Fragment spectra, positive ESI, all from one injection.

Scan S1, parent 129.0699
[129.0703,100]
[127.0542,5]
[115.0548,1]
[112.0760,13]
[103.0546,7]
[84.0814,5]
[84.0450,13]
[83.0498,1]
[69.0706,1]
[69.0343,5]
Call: Low-mass fragments fit 127.0542 C10H7+, 115.0548 C9H7+, 103.0546 C8H7+. No formula scored well. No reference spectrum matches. CE 27.5.

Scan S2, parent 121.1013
[121.1013,49] [precursor]
[119.0857,14]
[105.0702,100] [C8H9+ (CH4 lost)]
[103.0545,22]
[95.0496,14]
[93.0703,25] [C7H9+ (C2H4 lost)]
[91.0548,21] [C7H7+ (C2H6 lost)]
[79.0549,38] [C6H7+ (C3H6 lost)]
[65.0393,7] [C5H5+ (C4H8 lost)]
[53.0394,8] [C4H5+ (C5H8 lost)]
Call: Tentative composition C9H13+. CE 27.5.
Chance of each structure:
- 2,6-dimethylhept-5-en-3-yn-2-ol, CC(C)=CC#CC(C)(C)O as [M+H-H2O]+: 0.09
- 1,2,4-Trimethylbenzene, Cc1ccc(C)c(C)c1 as [M+H]+: 0.05
- 2-methylocta-3,5,7-trien-2-ol, C=CC=CC=CC(C)(C)O as [M+H-H2O]+: 0.03
- not listed: 0.83

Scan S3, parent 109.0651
[109.0651,87] [precursor]
[91.0547,12] [C7H7+ (H2O lost)]
[81.0705,59] [C6H9+ (CO lost)]
[81.0341,100] [C5H5O+ (C2H4 lost)]
[79.0549,47] [C6H7+ (CH2O lost)]
[68.0503,15]
[67.0550,83] [C5H7+ (C2H2O lost)]
[65.0393,12] [C5H5+ (C2H4O lost)]
[55.0551,9] [C4H7+ (C3H2O lost)]
[53.0394,63] [C4H5+ (C3H4O lost)]
Call: Likely formula C7H8O ([M+H]+, ion C7H9O+). CE 27.5.

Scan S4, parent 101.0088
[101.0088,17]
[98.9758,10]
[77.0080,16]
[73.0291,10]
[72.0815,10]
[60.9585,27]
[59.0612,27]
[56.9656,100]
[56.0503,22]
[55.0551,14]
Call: No formula scored well. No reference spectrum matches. CE 27.5.

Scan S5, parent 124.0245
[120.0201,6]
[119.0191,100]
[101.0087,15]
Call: Probably not a sample metabolite as such: magnesium adduct ion, MgC4H6NO2+. CE 27.5.

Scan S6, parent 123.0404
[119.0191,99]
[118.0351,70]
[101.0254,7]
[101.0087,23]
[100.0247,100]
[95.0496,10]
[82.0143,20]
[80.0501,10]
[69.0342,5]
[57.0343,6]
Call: Probably not a sample metabolite as such: magnesium adduct ion, MgC4H7N2O+. CE 27.5.

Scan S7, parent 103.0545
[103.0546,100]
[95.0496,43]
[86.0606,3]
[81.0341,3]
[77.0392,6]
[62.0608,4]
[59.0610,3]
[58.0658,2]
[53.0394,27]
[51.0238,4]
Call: Tentative composition C8H7+. This spectrum alone may not be enough to confirm it. CE 27.5.

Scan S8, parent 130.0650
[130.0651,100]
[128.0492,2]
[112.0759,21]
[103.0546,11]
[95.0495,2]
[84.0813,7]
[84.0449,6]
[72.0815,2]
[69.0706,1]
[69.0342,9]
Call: Tentative composition C9H8N+. This spectrum alone may not be enough to confirm it. CE 27.5.

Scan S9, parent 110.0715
[110.0716,82] [precursor]
[98.9757,12]
[93.0452,62] [C5H5N2+ (NH3 lost)]
[83.0610,100] [C4H7N2+ (HCN lost)]
[82.0531,19]
[81.0454,9] [C4H5N2+ (CH3N lost)]
[70.0659,5] [C4H8N+ (CN2 lost)]
[68.0502,12] [C4H6N+ (CH2N2 lost)]
[56.9656,42]
[56.0503,25] [C3H6N+ (C2H2N2 lost)]
Call: Likely formula C5H7N3 ([M+H]+, ion C5H8N3+). CE 27.5.
Chance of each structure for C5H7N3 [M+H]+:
- 2-(1H-imidazol-5-yl)ethenamine, NC=Cc1cnc[nH]1: 0.06
- 3,4-diaminopyridine, N=c1cc[nH]cc1N: 0.04
- not listed: 0.90

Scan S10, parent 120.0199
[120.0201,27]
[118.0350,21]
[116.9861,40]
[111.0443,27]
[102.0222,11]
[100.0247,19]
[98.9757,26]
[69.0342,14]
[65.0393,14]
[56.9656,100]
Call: No formula scored well. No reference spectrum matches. CE 27.5.

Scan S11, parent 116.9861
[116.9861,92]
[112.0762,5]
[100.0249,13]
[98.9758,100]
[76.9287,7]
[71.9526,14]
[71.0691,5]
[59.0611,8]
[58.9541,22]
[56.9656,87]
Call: Probably not a sample metabolite as such: calcium adduct ion, CaC2H5O3+. CE 27.5.

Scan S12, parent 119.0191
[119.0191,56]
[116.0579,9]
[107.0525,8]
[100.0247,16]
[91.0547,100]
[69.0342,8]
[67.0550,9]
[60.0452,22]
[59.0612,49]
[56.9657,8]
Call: No formula scored well. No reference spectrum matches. CE 27.5.

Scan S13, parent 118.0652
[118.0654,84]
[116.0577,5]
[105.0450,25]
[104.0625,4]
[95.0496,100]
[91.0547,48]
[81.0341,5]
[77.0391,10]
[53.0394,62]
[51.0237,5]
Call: Tentative composition C8H8N+. CE 27.5.

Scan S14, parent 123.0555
[123.0554,100] [precursor]
[119.0191,23]
[118.0351,8]
[106.0291,3] [C6H4NO+ (NH3 lost)]
[101.0087,4]
[100.0247,11]
[96.0449,14] [C5H6NO+ (HCN lost)]
[95.0496,5]
[80.0501,48] [C5H6N+ (HNCO lost)]
[78.0345,3] [C5H4N+ (CH3NO lost)]
Call: Likely Nicotinamide, NC(=O)c1cccnc1 (C6H6N2O, [M+H]+). CE 27.5.
Chance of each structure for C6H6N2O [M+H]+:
- Nicotinamide, NC(=O)c1cccnc1: 0.87
- 4H-pyridine-4-carboxamide, NC(=O)C1C=C=NC=C1: 0.05
- not listed: 0.08

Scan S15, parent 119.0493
[119.0493,14] [precursor]
[117.0700,9]
[104.0623,4]
[103.0546,5]
[92.0580,3]
[91.0547,100] [C7H7+ (CO lost)]
[65.0393,11] [C5H5+ (C3H2O lost)]
Call: Tentative composition C8H7O+. This spectrum alone may not be enough to confirm it. CE 27.5.
Chance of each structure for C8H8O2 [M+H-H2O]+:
- Phenylacetic acid, O=C(O)Cc1ccccc1: 0.27
- not listed: 0.73

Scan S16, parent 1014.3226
[177.0545,100] [C10H9O3+]
[149.0596,5] [C9H9O2+]
[145.0283,36] [C9H5O2+]
[127.0390,6] [C6H7O3+]
[117.0337,14] [C8H5O+]
[109.0286,11] [C6H5O2+]
[89.0391,5] [C7H5+]
Call: Likely formula C48H52O23 ([M+NH4]+, ion C48H56NO23+). CE 27.5.
Chance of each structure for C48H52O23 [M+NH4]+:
- COc1cc(C=CC(=O)OCC2OC(COC(=O)C=Cc3ccc(O)c(OC)c3)(OC3OC(COC(C)=O)C(OC(C)=O)C(O)C3OC(C)=O)C(OC(=O)C=Cc3ccc(O)c(OC)c3)C2O)ccc1O: 0.11
- COc1cc(C=CC(=O)OCC2OC(CO)(OC3OC(CO)C(O)C(O)C3O)C(OC(=O)C=Cc3ccc(OC(C)=O)c(OC)c3)C2OC(=O)C=Cc2ccc(OC(C)=O)c(OC)c2)ccc1OC(C)=O: 0.08
- not listed: 0.81

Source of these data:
Organism listed for the study: Cyperus rotundus
Mass spectrometer: Q Exactive
Title: Reference metabolome of Cyperus rotundus, several tissues, redundant spectra removed
